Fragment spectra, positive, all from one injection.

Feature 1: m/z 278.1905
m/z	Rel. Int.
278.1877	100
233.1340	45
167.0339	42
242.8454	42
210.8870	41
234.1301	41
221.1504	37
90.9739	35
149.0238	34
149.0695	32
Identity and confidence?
Ion formula probably C20H24N+. A better scan would help confirm this. Some main peaks are unassigned, so the spectrum may be mixed. Elutes at 565 s.

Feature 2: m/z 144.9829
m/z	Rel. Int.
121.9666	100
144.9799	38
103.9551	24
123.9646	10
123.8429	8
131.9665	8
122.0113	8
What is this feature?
Probably not a sample metabolite as such: chromium adduct ion, CrC2H7NO3+. (p = 0.86). Elutes at 567 s.

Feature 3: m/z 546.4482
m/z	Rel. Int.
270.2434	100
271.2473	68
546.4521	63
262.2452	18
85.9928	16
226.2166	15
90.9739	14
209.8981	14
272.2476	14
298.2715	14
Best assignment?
Unknown. Elutes at 573 s.

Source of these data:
Species: Homo sapiens
Instrument: maXis
Clinical group: healthy
Method: C18 positive ESI, maXis Q-TOF
Treatment: personal products resumed
Material: skin swab, Face
Time: week 9
Title: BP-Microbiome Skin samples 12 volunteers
